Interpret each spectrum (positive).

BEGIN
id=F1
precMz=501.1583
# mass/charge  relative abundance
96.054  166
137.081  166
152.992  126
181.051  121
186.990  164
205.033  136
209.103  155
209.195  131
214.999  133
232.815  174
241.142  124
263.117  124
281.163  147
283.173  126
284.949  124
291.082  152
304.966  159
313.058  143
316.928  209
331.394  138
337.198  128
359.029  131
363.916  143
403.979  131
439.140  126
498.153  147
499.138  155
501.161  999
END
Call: Best ion formula, uncertain: C20H30NaO13+. Another ion of the same compound would help confirm this. RT 3.2 min.

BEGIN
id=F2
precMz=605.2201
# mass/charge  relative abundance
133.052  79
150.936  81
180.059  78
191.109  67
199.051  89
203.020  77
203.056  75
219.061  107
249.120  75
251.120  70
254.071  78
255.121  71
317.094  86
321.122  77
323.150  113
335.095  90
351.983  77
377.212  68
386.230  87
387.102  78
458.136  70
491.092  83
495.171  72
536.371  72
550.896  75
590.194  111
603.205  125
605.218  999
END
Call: Best ion formula, uncertain: C28H38NaO13+. Another ion of the same compound would help confirm this. RT 3.5 min.

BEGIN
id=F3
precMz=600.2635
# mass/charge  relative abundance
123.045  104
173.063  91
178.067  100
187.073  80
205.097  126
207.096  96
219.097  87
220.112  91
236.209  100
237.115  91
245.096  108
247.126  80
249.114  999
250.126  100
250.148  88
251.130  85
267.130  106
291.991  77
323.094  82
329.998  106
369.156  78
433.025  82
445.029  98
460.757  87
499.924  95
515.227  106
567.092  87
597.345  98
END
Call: [M+NH4]+ of C28H38O13; probably Lyoniresinol 9'-glucoside, COc1cc(C2c3c(cc(OC)c(O)c3OC)CC(CO)C2COC2OC(CO)C(O)C(O)C2O)cc(OC)c1O or a near isomer. This scan alone may not settle the call. (p = 0.84). RT 3.5 min.
Peaks:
  369.156 = C18H25O8+
  249.114 = C14H17O4+
  245.096 = C18H13O+
  220.112 = C16H14N+
  123.045 = C7H7O2+
Possible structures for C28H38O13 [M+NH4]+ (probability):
  Lyoniresinol 9'-glucoside, COc1cc(C2c3c(cc(OC)c(O)c3OC)CC(CO)C2COC2OC(CO)C(O)C(O)C2O)cc(OC)c1O 23%
  COc1cc(C2c3c(cc(OC)c(OC)c3O)CC(CO)C2COC2OC(CO)C(O)C(O)C2O)cc(OC)c1O 18%
  COc1cc(C2c3c(cc(OC)c(OC)c3O)CC(COC3OC(CO)C(O)C(O)C3O)C2CO)cc(O)c1OC 10%
  Lyoniresinol 9-glucoside, COc1cc(C2c3c(cc(OC)c(O)c3OC)CC(COC3OC(CO)C(O)C(O)C3O)C2CO)cc(OC)c1O 4%
  COc1cc(C2c3cc(OC)c(O)c(OC)c3CC(CO)C2COC2OC(CO)C(O)C(O)C2O)cc(OC)c1O 3%
  none of these 42%

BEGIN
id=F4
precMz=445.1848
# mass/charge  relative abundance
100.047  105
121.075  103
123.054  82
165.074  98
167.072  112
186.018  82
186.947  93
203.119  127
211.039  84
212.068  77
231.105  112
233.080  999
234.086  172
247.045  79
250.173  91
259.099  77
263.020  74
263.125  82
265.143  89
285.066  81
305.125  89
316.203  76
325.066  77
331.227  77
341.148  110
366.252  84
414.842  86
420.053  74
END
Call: Best ion formula, uncertain: C22H30NaO8+. This scan alone may not settle the call. (p = 0.73). RT 4.0 min.
Peaks:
  263.125 = C13H20NaO4+
  263.020 = C12H7O7+
  247.045 = C9H11O8+
  233.080 = C13H13O4+
  211.039 = C13H7O3+

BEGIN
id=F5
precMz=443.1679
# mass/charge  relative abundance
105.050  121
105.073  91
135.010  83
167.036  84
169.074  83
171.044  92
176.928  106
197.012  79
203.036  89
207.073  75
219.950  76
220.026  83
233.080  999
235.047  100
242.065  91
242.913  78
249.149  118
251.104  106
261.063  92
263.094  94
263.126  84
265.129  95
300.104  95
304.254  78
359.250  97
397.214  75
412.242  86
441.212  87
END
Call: Best ion formula, uncertain: C22H28NaO8+. (p = 0.79). RT 4.0 min.
Peaks:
  265.129 = C11H21O7+
  251.104 = C15H16NaO2+
  249.149 = C15H21O3+
  233.080 = C13H13O4+
  171.044 = C11H7O2+

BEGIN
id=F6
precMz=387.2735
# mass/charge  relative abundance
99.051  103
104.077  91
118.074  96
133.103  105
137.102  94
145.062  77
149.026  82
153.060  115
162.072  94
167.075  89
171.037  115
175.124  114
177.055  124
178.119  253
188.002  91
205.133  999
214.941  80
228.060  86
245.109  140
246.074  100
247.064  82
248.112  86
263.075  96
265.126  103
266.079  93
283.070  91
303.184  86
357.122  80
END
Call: The ion is C20H36N4NaO2+. This scan alone may not settle the call. (p = 0.90). RT 4.0 min.
Peaks:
  205.133 = C12H17N2O+
  178.119 = C9H17NNaO+
  175.124 = C11H15N2+
  145.062 = C8H10NaO+

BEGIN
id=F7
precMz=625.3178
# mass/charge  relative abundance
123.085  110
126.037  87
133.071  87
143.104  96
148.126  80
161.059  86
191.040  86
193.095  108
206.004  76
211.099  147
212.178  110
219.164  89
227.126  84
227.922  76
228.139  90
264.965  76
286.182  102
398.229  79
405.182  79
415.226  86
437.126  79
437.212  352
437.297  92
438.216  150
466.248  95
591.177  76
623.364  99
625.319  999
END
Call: Best ion formula, uncertain: C30H50NaO12+. Another ion of the same compound would help confirm this. RT 6.2 min.

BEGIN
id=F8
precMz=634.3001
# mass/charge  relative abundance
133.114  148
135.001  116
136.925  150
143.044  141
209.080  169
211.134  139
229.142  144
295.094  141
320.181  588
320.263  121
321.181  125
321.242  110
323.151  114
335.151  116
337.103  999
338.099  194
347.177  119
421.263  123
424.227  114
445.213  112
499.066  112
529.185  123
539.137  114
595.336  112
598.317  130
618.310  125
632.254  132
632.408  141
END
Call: Best ion formula, uncertain: C35H41N5NaO5+. (p = 0.69). RT 6.6 min.
Peaks:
  321.242 = C20H33O3+
  320.181 = C14H25N4NaO3+•
  211.134 = C12H19O3+

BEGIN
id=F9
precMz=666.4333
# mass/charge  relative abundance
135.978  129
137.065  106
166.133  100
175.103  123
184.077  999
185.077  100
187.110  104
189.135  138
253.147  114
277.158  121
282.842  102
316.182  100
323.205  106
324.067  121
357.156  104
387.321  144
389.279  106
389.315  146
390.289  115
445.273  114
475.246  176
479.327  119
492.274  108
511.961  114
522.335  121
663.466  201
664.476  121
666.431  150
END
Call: Best ion formula, uncertain: C33H65NO10P+. (p = 0.58). RT 7.5 min.
Peaks:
  666.431 = C33H65NO10P+ precursor
  492.274 = C23H43NO8P+
  445.273 = C23H42O6P+
  389.279 = C21H42O4P+
  323.205 = C15H31O7+
  253.147 = C17H19NO+•
  184.077 = C12H10NO+

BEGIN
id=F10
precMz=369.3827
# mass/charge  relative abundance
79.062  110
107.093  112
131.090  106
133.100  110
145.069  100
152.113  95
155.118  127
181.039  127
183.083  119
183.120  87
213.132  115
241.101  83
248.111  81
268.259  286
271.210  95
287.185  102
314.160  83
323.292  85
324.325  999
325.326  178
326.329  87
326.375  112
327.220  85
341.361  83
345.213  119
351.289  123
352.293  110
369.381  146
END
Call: Best ion formula, uncertain: C23H49N2O+. RT 7.9 min.

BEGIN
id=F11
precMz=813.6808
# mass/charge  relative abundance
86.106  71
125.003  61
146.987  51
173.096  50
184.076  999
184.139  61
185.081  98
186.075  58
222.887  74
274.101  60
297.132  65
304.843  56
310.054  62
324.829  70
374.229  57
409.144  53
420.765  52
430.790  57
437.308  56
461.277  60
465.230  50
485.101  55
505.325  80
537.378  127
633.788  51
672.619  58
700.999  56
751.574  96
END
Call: Likely formula C47H93N2O6P ([M+H]+, ion C47H94N2O6P+). Class: Sphingolipids. (p = 0.75). RT 8.4 min.
Peaks:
  461.277 = C22H42N2O6P+
  184.076 = C12H10NO+
  173.096 = C12H13O+

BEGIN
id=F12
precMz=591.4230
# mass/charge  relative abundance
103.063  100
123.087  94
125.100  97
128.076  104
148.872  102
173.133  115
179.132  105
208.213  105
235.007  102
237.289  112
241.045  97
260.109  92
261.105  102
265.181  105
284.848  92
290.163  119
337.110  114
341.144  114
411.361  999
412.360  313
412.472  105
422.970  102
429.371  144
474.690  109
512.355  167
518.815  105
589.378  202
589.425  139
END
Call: Best ion formula, uncertain: C35H59O7+. Much of the strong signal is not assigned to this ion. RT 8.5 min.

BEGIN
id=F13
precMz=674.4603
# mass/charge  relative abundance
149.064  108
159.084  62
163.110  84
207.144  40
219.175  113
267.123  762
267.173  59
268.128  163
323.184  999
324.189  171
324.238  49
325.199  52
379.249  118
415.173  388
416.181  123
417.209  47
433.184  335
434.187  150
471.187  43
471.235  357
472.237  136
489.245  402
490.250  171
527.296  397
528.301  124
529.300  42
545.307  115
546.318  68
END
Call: The ion is C39H64NO8+. This scan alone may not settle the call. RT 8.6 min.

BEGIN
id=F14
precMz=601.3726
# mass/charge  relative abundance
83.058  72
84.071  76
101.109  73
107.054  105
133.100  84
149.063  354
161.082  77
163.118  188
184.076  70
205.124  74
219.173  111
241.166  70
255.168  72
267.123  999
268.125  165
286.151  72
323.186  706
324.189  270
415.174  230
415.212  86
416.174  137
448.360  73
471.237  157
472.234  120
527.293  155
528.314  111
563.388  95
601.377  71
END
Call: Likely formula C35H52O8 ([M+H]+, ion C35H53O8+). Class: Benzene and substituted derivatives. (p = 0.75). RT 8.6 min.
Peaks:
  601.377 = C35H53O8+ precursor
  471.237 = C27H35O7+
  415.212 = C24H31O6+
  415.174 = C23H27O7+
  323.186 = C18H27O5+
  267.123 = C14H19O5+
  219.173 = C15H23O+
  133.100 = C10H13+
Possible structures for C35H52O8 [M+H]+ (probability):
  CC(C)(C)c1cc(CCC(=O)OCC(CO)(CO)COC(=O)CCc2cc(C(C)(C)C)c(O)c(C(C)(C)C)c2)ccc1O (in silico) 12%
  none of these 88%

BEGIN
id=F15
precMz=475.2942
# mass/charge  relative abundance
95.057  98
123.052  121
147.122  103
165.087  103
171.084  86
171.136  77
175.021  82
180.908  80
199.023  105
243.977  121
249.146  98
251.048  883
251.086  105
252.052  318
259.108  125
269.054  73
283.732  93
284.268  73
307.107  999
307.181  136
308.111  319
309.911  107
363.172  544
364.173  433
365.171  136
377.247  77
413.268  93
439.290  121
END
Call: The ion is C28H44O4P+. This scan alone may not settle the call. RT 8.7 min.

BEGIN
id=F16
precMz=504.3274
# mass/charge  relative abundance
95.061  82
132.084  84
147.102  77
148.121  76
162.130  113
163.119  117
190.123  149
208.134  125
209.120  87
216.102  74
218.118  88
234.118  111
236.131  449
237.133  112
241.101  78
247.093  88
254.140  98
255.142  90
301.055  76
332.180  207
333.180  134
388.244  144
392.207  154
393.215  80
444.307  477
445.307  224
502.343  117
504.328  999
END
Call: Best ion formula, uncertain: C27H47NNaO6+. This scan alone may not settle the call. RT 8.9 min.

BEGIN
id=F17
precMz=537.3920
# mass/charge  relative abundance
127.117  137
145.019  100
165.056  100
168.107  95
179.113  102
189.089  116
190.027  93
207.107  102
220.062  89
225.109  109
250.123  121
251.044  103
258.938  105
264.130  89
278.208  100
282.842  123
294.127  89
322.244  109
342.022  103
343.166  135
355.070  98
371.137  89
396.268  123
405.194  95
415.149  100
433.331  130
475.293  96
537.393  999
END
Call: Best ion formula, uncertain: C35H53O4+. This scan alone may not settle the call. Much of the strong signal is not assigned to this ion. RT 9.0 min.

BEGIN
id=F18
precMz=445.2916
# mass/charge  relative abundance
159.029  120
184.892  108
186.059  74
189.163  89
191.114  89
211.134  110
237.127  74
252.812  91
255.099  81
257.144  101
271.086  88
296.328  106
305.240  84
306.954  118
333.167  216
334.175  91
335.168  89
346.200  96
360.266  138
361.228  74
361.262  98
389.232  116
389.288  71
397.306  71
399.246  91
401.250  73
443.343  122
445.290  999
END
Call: Best ion formula, uncertain: C25H42NaO5+. Another ion of the same compound would help confirm this. RT 9.1 min.

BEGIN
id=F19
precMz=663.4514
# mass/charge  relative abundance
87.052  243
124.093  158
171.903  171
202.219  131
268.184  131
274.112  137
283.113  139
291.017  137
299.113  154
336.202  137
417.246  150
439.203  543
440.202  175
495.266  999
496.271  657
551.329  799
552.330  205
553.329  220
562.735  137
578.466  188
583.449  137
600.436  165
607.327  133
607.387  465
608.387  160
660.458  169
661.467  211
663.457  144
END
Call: [M+H]+ of C42H63O4P; probably Tris(2,4-di-tert-butylphenyl)phosphate, CC(C)(C)c1ccc(OP(=O)(Oc2ccc(C(C)(C)C)cc2C(C)(C)C)Oc2ccc(C(C)(C)C)cc2C(C)(C)C)c(C(C)(C)C)c1 or a near isomer. RT 9.8 min.

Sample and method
Species: Mus musculus
MS platform: maXis
Run details: health: healthy; sex: female; method: extraction ethanol-water (9:1); C18 positive ESI; extract: ethanol-water (9:1); genotype: germ free
Data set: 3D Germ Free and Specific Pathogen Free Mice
Keywords: mouse
